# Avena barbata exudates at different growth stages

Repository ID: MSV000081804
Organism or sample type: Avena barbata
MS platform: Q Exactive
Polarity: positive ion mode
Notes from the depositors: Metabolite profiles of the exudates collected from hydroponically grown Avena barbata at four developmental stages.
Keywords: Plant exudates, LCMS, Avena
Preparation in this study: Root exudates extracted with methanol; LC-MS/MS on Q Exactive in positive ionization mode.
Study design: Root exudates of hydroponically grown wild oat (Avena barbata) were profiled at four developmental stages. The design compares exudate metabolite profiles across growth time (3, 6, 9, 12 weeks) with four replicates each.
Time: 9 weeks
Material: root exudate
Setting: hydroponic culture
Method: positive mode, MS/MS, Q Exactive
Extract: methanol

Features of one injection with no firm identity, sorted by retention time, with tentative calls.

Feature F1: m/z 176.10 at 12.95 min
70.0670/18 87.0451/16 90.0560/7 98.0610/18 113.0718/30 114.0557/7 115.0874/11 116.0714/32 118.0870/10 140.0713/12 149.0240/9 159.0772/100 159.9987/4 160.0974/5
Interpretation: Small ions: 115.0874 C5H11N2O+.

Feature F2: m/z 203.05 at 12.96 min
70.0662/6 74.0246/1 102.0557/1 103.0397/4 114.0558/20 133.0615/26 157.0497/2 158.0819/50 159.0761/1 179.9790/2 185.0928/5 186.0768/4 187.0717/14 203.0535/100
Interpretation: Small ions: 114.0558 C5H8NO2+, 103.0397 C4H7O3+, 70.0662 C4H8N+.

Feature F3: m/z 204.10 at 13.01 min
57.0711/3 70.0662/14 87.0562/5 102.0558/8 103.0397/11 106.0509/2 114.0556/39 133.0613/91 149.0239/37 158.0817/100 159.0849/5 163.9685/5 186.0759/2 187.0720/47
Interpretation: Small ions: 114.0556 C5H8NO2+, 103.0397 C4H7O3+, 102.0558 C4H8NO2+, 70.0662 C4H8N+.

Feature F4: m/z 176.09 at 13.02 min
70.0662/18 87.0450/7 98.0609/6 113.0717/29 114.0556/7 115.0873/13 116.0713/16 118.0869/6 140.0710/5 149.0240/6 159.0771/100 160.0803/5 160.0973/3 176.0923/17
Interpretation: No confident match or formula.

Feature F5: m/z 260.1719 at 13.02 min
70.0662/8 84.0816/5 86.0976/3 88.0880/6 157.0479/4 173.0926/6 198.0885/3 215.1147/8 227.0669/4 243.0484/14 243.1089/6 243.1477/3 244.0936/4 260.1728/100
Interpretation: Small ions: 173.0926 C7H13N2O3+, 88.0880 C3H10N3+.

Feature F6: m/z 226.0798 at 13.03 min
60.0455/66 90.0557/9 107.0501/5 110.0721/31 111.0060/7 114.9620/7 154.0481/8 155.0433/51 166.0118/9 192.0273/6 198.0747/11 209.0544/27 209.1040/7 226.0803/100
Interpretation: Small ions: 90.0557 C3H8NO2+.

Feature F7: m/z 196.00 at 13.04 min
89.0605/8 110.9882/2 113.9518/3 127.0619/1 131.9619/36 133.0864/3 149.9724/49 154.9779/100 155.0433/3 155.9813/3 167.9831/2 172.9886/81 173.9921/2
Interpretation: Likely inorganic or metal-containing ion. Confidence 0.80.

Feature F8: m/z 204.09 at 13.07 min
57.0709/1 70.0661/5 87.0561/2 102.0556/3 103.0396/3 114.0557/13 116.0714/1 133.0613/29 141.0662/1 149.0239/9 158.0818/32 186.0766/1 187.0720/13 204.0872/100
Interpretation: Small ions: 87.0561 C3H7N2O+, 70.0661 C4H8N+.

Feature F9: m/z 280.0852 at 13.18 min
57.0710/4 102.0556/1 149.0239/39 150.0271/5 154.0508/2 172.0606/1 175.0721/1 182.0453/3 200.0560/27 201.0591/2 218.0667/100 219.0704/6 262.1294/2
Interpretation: Unknown.

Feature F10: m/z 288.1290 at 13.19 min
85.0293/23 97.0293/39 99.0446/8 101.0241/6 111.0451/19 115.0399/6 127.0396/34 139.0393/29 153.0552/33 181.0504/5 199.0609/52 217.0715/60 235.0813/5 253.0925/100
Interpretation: Small ions: 127.0396 C6H7O3+, 115.0399 C5H7O3+, 111.0451 C6H7O2+, 101.0241 C4H5O3+, 97.0293 C5H5O2+, 85.0293 C4H5O2+.

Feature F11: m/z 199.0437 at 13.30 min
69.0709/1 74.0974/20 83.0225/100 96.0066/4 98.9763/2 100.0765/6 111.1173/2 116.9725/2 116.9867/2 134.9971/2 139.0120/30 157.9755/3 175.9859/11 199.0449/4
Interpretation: Unassigned.

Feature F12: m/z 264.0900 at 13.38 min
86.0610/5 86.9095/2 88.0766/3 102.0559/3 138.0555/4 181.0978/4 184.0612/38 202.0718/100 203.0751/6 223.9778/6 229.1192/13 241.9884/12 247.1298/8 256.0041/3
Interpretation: Small ions: 86.0610 C4H8NO+.

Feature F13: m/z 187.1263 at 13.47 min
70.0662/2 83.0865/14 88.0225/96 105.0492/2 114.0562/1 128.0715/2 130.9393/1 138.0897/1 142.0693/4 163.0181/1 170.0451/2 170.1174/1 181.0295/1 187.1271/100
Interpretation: Small ions: 83.0865 C6H11+.

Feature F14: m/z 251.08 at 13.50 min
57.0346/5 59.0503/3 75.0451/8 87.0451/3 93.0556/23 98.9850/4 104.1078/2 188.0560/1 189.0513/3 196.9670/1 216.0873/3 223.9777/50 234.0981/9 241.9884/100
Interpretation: Small ions: 93.0556 C3H9O3+, 75.0451 C3H7O2+.

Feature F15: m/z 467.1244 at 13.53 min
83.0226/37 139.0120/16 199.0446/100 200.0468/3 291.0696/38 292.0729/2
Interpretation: Unassigned.

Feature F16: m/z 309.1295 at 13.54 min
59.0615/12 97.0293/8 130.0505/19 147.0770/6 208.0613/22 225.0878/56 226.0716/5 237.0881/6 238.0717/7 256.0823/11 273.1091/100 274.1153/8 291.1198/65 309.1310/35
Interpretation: Small ions: 147.0770 C5H11N2O3+, 130.0505 C5H8NO3+, 97.0293 C5H5O2+.

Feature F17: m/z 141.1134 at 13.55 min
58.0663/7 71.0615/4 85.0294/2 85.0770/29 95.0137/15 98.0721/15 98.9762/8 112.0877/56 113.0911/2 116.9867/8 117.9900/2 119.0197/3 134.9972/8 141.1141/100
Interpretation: Small ions: 85.0770 C4H9N2+, 71.0615 C3H7N2+. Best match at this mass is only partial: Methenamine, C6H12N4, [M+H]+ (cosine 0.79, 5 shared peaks).

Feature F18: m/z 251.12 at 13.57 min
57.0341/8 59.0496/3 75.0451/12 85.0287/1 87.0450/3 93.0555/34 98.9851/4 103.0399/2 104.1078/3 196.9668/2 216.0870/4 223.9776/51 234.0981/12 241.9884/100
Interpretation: Small ions: 57.0341 C3H5O+.

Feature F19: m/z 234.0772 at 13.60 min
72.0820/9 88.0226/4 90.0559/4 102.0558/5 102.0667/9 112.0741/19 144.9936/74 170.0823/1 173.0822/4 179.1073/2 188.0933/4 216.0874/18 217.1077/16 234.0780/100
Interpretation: Small ions: 102.0558 C4H8NO2+.

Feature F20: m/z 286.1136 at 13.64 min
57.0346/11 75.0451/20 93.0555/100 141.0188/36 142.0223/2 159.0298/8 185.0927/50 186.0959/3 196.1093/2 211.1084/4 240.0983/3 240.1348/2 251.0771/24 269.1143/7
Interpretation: Small ions: 93.0555 C3H9O3+, 75.0451 C3H7O2+.

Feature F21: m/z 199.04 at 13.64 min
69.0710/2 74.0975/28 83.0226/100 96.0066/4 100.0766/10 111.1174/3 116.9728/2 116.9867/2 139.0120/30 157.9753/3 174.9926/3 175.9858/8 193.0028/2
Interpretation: Not annotated.

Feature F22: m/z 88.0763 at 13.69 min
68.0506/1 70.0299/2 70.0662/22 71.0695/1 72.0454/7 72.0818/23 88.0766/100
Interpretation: Small ions: 72.0818 C4H10N+, 72.0454 C3H6NO+, 70.0662 C4H8N+. Commonly read as 70.0662 (proline immonium), though other structures fit.

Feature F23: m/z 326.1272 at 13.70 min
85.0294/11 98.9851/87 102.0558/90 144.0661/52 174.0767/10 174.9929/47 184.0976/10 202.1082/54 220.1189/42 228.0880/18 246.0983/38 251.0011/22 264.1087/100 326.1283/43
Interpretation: Small ions: 144.0661 C6H10NO3+, 102.0558 C4H8NO2+, 85.0294 C4H5O2+.

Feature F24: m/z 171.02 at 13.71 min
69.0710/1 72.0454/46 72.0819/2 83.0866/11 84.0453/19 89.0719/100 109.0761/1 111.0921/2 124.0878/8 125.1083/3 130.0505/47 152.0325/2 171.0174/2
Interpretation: Unknown.

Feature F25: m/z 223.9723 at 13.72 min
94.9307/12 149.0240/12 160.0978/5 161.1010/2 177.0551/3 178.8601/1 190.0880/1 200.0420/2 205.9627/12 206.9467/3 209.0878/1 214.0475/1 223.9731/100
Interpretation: Not annotated.

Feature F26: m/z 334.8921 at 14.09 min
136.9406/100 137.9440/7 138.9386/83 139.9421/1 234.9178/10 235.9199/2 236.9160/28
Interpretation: Likely inorganic or metal-containing ion. Confidence 0.80.

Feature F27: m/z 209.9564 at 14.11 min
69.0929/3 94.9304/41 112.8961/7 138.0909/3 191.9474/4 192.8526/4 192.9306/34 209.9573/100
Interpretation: No confident match or formula.

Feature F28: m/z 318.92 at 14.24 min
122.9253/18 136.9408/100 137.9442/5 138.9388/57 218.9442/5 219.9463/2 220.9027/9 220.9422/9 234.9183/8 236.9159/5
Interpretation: Likely inorganic or metal-containing ion. A better scan would help confirm this. Confidence 0.74.

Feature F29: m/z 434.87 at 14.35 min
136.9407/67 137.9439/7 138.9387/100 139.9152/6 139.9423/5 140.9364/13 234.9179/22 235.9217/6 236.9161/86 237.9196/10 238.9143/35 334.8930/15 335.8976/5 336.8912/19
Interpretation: Likely inorganic or metal-containing ion. Confidence 0.80.
